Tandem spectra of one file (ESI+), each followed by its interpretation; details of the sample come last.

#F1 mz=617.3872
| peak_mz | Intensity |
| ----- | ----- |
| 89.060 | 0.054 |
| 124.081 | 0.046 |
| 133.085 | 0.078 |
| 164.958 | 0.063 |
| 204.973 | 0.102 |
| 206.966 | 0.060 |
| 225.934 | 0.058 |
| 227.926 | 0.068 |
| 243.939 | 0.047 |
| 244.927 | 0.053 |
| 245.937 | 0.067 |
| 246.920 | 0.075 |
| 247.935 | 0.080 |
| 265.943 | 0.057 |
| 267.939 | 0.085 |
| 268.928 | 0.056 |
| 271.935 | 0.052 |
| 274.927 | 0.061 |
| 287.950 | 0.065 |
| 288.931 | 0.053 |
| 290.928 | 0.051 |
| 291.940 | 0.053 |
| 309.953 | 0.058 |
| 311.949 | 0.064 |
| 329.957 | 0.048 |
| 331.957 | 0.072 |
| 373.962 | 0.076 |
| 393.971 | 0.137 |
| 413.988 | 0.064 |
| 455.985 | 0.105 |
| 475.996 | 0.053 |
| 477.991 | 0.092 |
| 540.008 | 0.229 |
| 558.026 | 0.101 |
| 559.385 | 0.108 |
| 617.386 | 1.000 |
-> Ion formula probably C30H58NaO11+. A better scan would help confirm this. Eluted at 6.9 min.

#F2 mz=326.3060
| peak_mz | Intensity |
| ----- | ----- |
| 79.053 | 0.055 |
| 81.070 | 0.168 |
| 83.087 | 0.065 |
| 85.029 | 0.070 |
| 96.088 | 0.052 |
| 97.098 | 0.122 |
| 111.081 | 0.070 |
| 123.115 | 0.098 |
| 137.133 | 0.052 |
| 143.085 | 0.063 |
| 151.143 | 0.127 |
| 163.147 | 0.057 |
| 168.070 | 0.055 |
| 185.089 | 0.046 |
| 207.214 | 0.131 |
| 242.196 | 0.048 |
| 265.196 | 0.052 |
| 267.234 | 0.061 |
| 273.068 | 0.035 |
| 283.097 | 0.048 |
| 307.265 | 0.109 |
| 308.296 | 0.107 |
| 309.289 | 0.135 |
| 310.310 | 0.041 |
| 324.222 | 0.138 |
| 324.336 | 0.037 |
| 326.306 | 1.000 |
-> Likely formula C20H39NO2 ([M+H]+, ion C20H40NO2+). Eluted at 6.9 min.

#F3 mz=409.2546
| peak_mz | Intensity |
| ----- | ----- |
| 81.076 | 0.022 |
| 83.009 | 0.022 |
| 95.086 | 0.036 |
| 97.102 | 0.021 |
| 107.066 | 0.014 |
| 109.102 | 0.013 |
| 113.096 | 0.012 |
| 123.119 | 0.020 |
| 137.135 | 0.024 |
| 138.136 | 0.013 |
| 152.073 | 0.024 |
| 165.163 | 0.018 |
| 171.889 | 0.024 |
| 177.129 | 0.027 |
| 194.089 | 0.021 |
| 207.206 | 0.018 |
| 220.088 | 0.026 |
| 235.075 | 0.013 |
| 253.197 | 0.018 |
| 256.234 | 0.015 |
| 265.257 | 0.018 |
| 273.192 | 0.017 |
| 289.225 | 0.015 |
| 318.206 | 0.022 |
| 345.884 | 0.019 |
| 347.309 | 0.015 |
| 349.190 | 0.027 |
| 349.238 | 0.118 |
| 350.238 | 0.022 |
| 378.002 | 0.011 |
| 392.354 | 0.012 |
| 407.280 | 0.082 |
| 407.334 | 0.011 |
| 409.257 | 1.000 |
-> Ion formula probably C21H38NaO6+. A better scan would help confirm this. Eluted at 6.8 min.

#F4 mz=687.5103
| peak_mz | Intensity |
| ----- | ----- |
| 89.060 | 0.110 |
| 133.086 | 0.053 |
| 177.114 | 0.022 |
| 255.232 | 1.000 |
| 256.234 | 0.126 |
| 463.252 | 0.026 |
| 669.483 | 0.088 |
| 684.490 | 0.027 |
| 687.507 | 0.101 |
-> Fragments with one fitting formula: 133.086 C6H13O3+, 89.060 C4H9O2+. Eluted at 6.9 min.

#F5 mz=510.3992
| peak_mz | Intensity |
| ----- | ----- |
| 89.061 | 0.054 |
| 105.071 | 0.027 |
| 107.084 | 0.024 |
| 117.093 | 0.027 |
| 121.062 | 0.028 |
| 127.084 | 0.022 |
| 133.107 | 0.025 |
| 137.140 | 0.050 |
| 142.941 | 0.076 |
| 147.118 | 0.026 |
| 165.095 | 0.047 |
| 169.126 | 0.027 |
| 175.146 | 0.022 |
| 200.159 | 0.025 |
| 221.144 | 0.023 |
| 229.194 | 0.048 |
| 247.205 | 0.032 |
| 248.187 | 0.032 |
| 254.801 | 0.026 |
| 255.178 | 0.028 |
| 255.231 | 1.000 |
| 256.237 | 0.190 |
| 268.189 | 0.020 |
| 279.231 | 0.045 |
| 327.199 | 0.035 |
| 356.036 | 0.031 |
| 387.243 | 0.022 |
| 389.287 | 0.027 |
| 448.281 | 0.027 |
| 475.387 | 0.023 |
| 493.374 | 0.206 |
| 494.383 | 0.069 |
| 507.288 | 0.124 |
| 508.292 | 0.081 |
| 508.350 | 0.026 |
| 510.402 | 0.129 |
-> Likely formula C26H52O8 ([M+NH4]+, ion C26H56NO8+). A better scan would help confirm this. Eluted at 6.9 min.
Peak assignments: 229.194 = C17H25+ | 255.231 = C16H31O2+ | 279.231 = C18H31O2+ | 493.374 = C26H53O8+ loss of NH3 | 510.402 = precursor
Possible structures for C26H52O8 [M+NH4]+ (probability): CCCCCCCCCCCCCC(=O)OCCOCCOCCOCCOCCOCCO (0.47) | other (0.53)

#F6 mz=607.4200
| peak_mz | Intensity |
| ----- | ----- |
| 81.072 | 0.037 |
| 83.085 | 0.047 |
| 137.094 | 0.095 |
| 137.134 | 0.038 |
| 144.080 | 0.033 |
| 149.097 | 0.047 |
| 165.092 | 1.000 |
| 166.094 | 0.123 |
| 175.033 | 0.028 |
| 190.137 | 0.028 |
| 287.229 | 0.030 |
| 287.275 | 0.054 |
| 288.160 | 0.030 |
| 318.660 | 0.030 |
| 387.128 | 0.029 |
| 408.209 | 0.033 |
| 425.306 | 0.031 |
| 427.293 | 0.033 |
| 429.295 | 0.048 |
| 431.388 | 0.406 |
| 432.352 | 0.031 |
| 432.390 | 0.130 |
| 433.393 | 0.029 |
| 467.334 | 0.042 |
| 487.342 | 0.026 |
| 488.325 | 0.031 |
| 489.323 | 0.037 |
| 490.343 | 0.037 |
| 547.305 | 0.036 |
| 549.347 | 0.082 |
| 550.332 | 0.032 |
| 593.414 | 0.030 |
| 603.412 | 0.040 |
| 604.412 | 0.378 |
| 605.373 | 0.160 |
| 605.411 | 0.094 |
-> Composition C35H59O8+; not identified further. A better scan would help confirm this. Eluted at 7.0 min.

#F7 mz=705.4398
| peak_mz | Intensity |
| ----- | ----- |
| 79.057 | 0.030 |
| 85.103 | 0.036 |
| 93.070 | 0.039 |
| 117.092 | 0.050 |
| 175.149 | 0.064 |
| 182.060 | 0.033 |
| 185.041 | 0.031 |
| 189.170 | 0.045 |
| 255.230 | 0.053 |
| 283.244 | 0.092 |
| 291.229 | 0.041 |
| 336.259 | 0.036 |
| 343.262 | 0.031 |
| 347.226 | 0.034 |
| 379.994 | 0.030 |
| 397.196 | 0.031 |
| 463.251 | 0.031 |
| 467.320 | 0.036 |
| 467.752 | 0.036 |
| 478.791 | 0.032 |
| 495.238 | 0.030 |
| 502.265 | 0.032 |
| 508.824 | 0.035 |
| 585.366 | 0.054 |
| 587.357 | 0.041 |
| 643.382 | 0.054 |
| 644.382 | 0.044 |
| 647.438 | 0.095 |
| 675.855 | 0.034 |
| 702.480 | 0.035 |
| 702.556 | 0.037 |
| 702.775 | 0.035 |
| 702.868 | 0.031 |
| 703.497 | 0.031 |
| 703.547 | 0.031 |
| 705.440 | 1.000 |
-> Composition C34H66NaO13+; not identified further. A better scan would help confirm this. Eluted at 6.9 min.

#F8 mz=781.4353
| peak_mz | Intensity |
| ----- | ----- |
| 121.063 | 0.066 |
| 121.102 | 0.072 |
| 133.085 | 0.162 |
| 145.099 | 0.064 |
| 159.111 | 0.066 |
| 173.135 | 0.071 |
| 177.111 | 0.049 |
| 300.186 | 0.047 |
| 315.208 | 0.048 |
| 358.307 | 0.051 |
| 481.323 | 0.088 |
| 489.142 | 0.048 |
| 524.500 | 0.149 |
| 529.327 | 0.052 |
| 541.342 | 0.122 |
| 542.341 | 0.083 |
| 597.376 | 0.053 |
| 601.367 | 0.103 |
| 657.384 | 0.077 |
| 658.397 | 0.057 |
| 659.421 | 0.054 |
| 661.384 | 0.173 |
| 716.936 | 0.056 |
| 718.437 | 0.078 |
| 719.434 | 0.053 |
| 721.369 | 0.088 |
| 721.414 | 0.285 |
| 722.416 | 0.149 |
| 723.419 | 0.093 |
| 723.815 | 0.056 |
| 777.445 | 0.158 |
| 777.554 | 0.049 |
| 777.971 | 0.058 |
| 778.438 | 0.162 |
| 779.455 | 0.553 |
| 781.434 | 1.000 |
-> Ion formula probably C39H66NaO14+. A better scan would help confirm this. Eluted at 7.0 min.

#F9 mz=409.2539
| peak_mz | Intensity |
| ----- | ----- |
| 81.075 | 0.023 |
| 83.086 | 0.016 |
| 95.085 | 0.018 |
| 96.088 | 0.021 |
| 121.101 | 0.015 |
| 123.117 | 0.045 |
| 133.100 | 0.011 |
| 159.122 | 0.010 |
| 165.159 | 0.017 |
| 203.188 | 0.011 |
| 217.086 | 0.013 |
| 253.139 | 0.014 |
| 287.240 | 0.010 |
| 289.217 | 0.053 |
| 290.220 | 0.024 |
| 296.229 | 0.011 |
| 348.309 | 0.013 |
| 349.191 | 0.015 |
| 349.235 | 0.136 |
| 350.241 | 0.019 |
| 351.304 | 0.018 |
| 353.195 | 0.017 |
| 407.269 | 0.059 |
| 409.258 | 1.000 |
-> Ion formula probably C21H38NaO6+. A better scan would help confirm this. Eluted at 6.9 min.
Peak assignments: 83.086 = C6H11+ | 95.085 = C7H11+ | 121.101 = C9H13+ | 123.117 = C9H15+ | 253.139 = C12H22NaO4+ | 289.217 = C19H29O2+ | 349.235 = C19H34NaO4+ loss of C2H4O2 | 353.195 = C17H30NaO6+ loss of C4H8 | 409.258 = precursor

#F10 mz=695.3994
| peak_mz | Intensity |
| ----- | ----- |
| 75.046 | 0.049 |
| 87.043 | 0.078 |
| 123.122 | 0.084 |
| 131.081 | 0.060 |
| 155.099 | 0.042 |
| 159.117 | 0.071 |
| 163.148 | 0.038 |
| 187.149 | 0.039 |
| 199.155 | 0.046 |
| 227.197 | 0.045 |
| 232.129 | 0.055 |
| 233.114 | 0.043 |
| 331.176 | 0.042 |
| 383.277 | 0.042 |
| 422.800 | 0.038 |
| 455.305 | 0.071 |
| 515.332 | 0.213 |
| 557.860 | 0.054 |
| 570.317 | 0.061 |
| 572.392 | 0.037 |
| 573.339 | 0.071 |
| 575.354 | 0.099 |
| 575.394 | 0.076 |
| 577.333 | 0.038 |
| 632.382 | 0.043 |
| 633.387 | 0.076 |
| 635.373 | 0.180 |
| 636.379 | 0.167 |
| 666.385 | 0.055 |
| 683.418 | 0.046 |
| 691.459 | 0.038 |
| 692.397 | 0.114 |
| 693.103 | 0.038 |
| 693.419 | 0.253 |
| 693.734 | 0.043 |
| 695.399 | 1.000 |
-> Ion formula probably C35H60NaO12+. A better scan would help confirm this. Eluted at 7.0 min.
Peak assignments: 87.043 = C4H7O2+ | 159.117 = C12H15+ | 163.148 = C12H19+ | 187.149 = C14H19+ | 233.114 = C12H18NaO3+ | 331.176 = C16H27O7+ | 515.332 = C29H48NaO6+ | 572.392 = C31H56O9+• | 633.387 = C32H57O12+ loss of C3H3Na | 635.373 = C33H56NaO10+ loss of C2H4O2 | 636.379 = C33H57NaO10+• | 695.399 = precursor

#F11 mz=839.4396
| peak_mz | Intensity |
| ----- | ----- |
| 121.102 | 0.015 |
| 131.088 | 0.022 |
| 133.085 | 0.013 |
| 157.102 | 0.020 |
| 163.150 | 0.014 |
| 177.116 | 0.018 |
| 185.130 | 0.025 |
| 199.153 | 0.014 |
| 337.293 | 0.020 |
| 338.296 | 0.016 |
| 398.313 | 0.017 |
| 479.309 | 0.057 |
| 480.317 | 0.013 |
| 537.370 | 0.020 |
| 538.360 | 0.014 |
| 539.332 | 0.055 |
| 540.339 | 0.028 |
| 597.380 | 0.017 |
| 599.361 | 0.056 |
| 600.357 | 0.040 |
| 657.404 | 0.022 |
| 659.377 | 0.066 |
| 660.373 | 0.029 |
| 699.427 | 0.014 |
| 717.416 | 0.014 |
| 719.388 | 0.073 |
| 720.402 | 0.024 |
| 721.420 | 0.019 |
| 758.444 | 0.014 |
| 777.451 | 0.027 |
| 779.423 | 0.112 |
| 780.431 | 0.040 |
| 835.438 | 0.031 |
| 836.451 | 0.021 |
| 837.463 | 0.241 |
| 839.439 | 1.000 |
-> Ion formula probably C41H68NaO16+. A better scan would help confirm this. Eluted at 6.9 min.

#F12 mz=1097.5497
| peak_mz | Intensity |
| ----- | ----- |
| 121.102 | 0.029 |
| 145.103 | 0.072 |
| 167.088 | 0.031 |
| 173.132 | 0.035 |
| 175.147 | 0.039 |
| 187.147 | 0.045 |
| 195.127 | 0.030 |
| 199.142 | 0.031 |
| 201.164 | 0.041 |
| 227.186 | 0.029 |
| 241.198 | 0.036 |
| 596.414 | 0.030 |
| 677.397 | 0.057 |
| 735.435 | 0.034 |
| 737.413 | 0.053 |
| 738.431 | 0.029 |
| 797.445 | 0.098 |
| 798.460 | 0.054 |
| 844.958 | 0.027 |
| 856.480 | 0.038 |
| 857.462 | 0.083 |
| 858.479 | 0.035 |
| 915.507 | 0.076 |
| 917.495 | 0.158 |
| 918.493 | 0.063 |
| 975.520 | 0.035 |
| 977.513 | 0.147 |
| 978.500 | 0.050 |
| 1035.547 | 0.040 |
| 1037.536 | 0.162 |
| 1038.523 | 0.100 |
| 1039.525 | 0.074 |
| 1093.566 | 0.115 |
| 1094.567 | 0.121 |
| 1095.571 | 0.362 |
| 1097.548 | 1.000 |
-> Ion formula probably C53H86NaO22+. A better scan would help confirm this. Eluted at 6.9 min.
Peak assignments: 173.132 = C13H17+ | 175.147 = C13H19+ | 187.147 = C14H19+ | 201.164 = C15H21+ | 735.435 = C33H67O17+ | 918.493 = C47H75NaO16+• | 975.520 = C48H79O20+ | 977.513 = C51H77O18+ | 1035.547 = C52H84NaO19+ loss of CH2O3 | 1037.536 = C53H81O20+ loss of H5NaO2 | 1097.548 = precursor

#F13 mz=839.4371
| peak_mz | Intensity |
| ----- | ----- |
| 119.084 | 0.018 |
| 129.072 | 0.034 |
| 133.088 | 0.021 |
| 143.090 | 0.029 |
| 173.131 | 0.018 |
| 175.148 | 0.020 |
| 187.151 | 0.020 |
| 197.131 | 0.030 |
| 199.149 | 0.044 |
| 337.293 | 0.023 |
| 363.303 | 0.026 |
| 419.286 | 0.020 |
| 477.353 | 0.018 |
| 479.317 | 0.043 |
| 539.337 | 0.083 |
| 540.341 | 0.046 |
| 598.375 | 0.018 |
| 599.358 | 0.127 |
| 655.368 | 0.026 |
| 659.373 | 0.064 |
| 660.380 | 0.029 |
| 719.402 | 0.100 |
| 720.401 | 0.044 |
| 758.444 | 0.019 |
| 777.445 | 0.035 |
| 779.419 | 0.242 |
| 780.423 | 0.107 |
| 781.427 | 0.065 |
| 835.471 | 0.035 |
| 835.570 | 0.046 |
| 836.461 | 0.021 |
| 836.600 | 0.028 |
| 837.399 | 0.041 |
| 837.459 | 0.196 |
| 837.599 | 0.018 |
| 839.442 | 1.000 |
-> Ion formula probably C41H68NaO16+. A better scan would help confirm this. Eluted at 6.9 min.
Peak assignments: 173.131 = C13H17+ | 175.148 = C13H19+ | 477.353 = C27H50NaO5+ | 539.337 = C31H48NaO6+ | 540.341 = C31H49NaO6+• | 659.373 = C35H56NaO10+ | 660.380 = C35H57NaO10+• | 719.402 = C39H59O12+ | 720.401 = C37H61NaO12+• | 839.442 = precursor

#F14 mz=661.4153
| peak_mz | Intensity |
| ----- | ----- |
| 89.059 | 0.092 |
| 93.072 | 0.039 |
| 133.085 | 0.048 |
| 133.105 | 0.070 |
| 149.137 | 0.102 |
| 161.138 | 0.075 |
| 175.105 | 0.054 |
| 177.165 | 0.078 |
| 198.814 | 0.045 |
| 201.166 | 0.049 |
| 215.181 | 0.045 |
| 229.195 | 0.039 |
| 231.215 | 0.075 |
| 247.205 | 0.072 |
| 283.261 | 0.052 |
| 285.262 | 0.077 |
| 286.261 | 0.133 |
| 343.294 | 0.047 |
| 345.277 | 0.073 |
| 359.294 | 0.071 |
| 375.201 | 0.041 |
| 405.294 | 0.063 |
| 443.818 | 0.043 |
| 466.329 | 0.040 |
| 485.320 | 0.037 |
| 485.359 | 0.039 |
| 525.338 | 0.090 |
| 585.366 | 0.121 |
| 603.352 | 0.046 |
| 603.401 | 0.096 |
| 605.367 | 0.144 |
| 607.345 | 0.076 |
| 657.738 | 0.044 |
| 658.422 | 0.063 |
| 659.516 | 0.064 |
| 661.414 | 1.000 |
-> Ion formula probably C32H62NaO12+. A better scan would help confirm this. Eluted at 6.9 min.

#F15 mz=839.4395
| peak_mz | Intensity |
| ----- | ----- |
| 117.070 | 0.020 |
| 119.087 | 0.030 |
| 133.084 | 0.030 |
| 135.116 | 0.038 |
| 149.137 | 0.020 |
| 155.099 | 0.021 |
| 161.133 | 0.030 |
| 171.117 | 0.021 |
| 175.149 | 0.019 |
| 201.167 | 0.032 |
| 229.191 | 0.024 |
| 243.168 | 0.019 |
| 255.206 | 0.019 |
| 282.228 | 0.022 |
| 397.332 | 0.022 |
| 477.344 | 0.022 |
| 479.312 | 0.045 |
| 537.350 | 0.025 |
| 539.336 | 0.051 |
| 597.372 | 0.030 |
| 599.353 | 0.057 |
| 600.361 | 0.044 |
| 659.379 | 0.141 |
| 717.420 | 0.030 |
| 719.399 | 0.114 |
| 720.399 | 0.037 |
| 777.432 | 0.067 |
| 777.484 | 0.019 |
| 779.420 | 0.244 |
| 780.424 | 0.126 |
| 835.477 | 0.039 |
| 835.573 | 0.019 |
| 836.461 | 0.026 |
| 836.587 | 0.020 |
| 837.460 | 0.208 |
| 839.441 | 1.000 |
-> Ion formula probably C41H68NaO16+. Eluted at 6.9 min.
Peak assignments: 117.070 = C9H9+ | 135.116 = C10H15+ | 171.117 = C13H15+ | 175.149 = C13H19+ | 397.332 = C24H45O4+ | 477.344 = C25H49O8+ | 479.312 = C29H44NaO4+ | 539.336 = C31H48NaO6+ | 597.372 = C34H54NaO7+ | 599.353 = C33H52NaO8+ | 600.361 = C33H53NaO8+• | 839.441 = precursor

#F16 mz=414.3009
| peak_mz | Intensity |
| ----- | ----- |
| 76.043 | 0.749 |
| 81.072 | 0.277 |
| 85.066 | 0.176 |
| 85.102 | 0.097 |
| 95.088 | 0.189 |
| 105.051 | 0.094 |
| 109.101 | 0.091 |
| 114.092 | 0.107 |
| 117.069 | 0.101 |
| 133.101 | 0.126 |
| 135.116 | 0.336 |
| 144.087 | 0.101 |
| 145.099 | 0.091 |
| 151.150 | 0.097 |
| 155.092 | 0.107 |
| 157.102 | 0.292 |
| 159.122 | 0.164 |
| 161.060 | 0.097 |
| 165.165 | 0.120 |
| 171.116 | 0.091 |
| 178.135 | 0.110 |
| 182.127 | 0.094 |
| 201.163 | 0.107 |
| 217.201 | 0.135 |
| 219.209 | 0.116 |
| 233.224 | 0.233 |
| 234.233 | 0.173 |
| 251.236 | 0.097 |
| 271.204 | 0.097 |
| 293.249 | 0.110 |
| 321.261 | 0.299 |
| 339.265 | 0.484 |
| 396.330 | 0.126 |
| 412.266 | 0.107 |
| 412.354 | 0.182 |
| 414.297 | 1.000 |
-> Ion formula probably C26H40NO3+. Eluted at 6.9 min.

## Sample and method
Organism: Homo sapiens
MS platform: maXis
Study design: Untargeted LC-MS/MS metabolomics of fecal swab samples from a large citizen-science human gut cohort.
Clinical group: healthy
Extract: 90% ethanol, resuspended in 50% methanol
Material: feces
Study: AmericanGut3K dataset
